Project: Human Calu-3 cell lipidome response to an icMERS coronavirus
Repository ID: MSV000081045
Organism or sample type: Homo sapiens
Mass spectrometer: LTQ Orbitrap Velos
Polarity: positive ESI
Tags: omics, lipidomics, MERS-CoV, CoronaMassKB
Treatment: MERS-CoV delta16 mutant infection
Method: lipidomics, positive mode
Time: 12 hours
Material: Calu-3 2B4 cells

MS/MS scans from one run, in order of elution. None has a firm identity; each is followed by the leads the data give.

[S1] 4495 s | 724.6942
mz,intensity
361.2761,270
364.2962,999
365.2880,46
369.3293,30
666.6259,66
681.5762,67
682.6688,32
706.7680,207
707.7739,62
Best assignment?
Ion formula probably C49H90NO2+. A better scan would help confirm this. Some main peaks are unassigned, so the spectrum may be mixed.

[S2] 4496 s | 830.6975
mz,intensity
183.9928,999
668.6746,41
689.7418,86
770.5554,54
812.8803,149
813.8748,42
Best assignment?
Ion formula probably C48H97NO7P+. A better scan would help confirm this.

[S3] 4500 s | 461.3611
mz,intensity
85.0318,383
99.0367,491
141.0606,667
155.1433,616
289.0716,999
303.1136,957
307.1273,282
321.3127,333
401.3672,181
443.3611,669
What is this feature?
Ion formula probably C29H49O4+. A better scan would help confirm this. Some main peaks are unassigned, so the spectrum may be mixed.

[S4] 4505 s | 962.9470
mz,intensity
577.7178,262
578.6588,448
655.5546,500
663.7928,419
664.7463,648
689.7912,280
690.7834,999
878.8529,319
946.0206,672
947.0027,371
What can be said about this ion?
Ion formula probably C62H124NO5+. A better scan would help confirm this.

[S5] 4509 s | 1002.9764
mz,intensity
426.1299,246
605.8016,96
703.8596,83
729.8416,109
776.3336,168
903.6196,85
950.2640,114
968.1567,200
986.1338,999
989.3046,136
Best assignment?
Ion formula probably C65H128NO5+. A better scan would help confirm this.

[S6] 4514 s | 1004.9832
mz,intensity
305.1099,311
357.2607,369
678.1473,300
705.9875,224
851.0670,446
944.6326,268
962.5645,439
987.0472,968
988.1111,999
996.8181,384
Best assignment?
Ion formula probably C65H128NO5+. The selected precursor is its M+2 isotope peak.

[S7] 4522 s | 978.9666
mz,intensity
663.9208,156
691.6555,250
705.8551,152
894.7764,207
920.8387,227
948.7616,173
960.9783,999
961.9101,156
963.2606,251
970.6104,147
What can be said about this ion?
Ion formula probably C63H126NO5+. The selected precursor is its M+2 isotope peak.

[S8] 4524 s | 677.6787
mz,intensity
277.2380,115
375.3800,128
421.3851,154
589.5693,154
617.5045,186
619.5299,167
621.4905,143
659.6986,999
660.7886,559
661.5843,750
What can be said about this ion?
Ion formula probably C45H89O3+. A better scan would help confirm this.

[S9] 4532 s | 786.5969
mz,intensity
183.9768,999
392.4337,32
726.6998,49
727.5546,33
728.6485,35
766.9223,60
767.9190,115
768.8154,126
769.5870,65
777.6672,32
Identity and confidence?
Ion formula probably C44H85NO8P+. Confidence 0.68.

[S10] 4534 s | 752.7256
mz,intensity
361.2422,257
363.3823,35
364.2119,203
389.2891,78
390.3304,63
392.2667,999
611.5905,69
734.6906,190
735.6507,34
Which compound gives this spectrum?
Ion formula probably C51H94NO2+. Some main peaks are unassigned, so the spectrum may be mixed.

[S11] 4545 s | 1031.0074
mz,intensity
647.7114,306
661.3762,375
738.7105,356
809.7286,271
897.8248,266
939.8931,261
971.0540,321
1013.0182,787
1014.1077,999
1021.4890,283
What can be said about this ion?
Ion formula probably C67H132NO5+. A better scan would help confirm this.

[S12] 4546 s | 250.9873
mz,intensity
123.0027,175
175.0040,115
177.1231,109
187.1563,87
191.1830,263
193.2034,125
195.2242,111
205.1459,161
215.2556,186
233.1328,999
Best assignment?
Likely inorganic or metal-containing ion. A better scan would help confirm this. Confidence 0.78.

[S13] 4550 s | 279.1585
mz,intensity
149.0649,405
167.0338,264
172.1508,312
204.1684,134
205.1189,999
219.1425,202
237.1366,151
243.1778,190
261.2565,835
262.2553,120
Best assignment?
Ion formula probably C16H23O4+. Some main peaks are unassigned, so the spectrum may be mixed.

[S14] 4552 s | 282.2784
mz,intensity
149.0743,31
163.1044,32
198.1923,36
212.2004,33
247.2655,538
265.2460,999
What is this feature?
Ion formula probably C18H36NO+. Some main peaks are unassigned, so the spectrum may be mixed.

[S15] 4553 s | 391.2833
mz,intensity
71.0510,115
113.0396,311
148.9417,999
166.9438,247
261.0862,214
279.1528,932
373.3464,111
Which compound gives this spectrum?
Ion formula probably C24H39O4+. A better scan would help confirm this. Some main peaks are unassigned, so the spectrum may be mixed.

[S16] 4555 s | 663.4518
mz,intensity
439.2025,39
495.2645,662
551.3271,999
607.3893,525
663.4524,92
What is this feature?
[M+H]+ of C42H63O4P; best candidate, uncertain: Tris(2,4-di-tert-butylphenyl)phosphate, CC(C)(C)c1ccc(OP(=O)(Oc2ccc(C(C)(C)C)cc2C(C)(C)C)Oc2ccc(C(C)(C)C)cc2C(C)(C)C)c(C(C)(C)C)c1. Likely class: Organic phosphoric acids and derivatives. Confidence 0.54.
Chance of each structure for C42H63O4P [M+H]+: 0.54 Tris(2,4-di-tert-butylphenyl)phosphate, CC(C)(C)c1ccc(OP(=O)(Oc2ccc(C(C)(C)C)cc2C(C)(C)C)Oc2ccc(C(C)(C)C)cc2C(C)(C)C)c(C(C)(C)C)c1; 0.04 tris(3,5-ditert-butylphenyl) phosphate, CC(C)(C)c1cc(OP(=O)(Oc2cc(C(C)(C)C)cc(C(C)(C)C)c2)Oc2cc(C(C)(C)C)cc(C(C)(C)C)c2)cc(C(C)(C)C)c1; 0.42 not listed
Assigned peaks: 663.4524 precursor; 607.3893 C38H56O4P+ loss of C4H8; 551.3271 C34H48O4P+; 495.2645 C30H40O4P+

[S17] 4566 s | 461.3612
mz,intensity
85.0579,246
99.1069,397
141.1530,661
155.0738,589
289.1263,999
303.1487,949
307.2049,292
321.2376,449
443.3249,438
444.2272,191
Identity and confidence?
Ion formula probably C29H49O4+. A better scan would help confirm this. Some main peaks are unassigned, so the spectrum may be mixed.

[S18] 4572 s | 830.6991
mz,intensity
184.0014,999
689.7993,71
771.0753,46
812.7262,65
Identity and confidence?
Ion formula probably C48H97NO7P+. A better scan would help confirm this.

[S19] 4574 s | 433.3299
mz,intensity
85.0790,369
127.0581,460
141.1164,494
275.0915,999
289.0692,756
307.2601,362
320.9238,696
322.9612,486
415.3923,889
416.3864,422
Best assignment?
Ion formula probably C27H45O4+. A better scan would help confirm this. Some main peaks are unassigned, so the spectrum may be mixed.

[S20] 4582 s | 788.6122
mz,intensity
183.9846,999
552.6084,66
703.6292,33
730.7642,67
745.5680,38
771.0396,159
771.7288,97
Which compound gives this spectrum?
Ion formula probably C44H87NO8P+. A better scan would help confirm this. Some main peaks are unassigned, so the spectrum may be mixed.

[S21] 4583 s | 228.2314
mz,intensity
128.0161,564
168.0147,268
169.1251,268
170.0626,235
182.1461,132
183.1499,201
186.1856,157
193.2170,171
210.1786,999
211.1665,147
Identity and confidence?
Ion formula probably C14H30NO+. Some main peaks are unassigned, so the spectrum may be mixed.

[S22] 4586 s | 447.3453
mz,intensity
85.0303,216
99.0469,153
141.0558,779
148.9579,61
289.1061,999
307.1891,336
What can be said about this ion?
Ion formula probably C28H47O4+. A better scan would help confirm this. Some main peaks are unassigned, so the spectrum may be mixed.

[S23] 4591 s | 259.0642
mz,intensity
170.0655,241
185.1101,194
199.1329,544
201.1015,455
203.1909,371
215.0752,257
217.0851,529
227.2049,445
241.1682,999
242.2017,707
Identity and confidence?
Losses from the precursor: CO2 to 215.0752. No confident formula. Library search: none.

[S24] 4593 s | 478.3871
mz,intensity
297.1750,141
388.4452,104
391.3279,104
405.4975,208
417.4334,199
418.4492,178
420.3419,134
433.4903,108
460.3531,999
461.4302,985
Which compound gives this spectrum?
Ion formula probably C29H52NO4+.

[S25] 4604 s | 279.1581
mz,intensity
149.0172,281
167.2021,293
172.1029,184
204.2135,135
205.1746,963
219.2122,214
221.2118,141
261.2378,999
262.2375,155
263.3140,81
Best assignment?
Ion formula C16H23O4+; adduct and structure open. A better scan would help confirm this. Some main peaks are unassigned, so the spectrum may be mixed.

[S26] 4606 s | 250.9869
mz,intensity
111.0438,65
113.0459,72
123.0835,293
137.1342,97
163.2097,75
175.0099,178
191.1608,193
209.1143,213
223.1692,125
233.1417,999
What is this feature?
Likely inorganic or metal-containing ion. A better scan would help confirm this. Confidence 0.78.

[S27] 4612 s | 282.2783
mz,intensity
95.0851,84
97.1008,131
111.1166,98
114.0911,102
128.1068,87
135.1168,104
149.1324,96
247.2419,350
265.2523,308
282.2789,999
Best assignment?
A weak lead: FA 18:1 amide, C18H35NO, [M+H]+. Confidence 0.61.
Assigned peaks: 282.2789 precursor; 265.2523 C18H33O+ loss of NH3; 247.2419 C18H31+ loss of H2O + NH3; 149.1324 C11H17+; 135.1168 C10H15+; 128.1068 C7H14NO+; 114.0911 C6H12NO+; 111.1166 C8H15+; 97.1008 C7H13+; 95.0851 C7H11+

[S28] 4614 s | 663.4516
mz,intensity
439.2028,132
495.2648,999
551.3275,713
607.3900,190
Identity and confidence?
[M+H]+ of C42H63O4P; best candidate, uncertain: Tris(2,4-di-tert-butylphenyl)phosphate, CC(C)(C)c1ccc(OP(=O)(Oc2ccc(C(C)(C)C)cc2C(C)(C)C)Oc2ccc(C(C)(C)C)cc2C(C)(C)C)c(C(C)(C)C)c1. Likely class: Organic phosphoric acids and derivatives. Confidence 0.54.
Chance of each structure for C42H63O4P [M+H]+: 0.54 Tris(2,4-di-tert-butylphenyl)phosphate, CC(C)(C)c1ccc(OP(=O)(Oc2ccc(C(C)(C)C)cc2C(C)(C)C)Oc2ccc(C(C)(C)C)cc2C(C)(C)C)c(C(C)(C)C)c1; 0.04 tris(3,5-ditert-butylphenyl) phosphate, CC(C)(C)c1cc(OP(=O)(Oc2cc(C(C)(C)C)cc(C(C)(C)C)c2)Oc2cc(C(C)(C)C)cc(C(C)(C)C)c2)cc(C(C)(C)C)c1; 0.42 not listed
Assigned peaks: 607.3900 C38H56O4P+ loss of C4H8; 551.3275 C34H48O4P+; 495.2648 C30H40O4P+; 439.2028 C26H32O4P+

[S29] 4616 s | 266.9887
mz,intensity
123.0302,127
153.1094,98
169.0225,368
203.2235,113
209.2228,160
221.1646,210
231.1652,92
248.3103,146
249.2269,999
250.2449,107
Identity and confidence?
Likely inorganic or metal-containing ion. A better scan would help confirm this. Confidence 0.78.

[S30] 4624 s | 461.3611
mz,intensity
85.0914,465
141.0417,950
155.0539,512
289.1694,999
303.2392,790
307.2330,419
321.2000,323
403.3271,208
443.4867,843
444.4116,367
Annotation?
Ion formula probably C29H49O4+. A better scan would help confirm this. Some main peaks are unassigned, so the spectrum may be mixed.
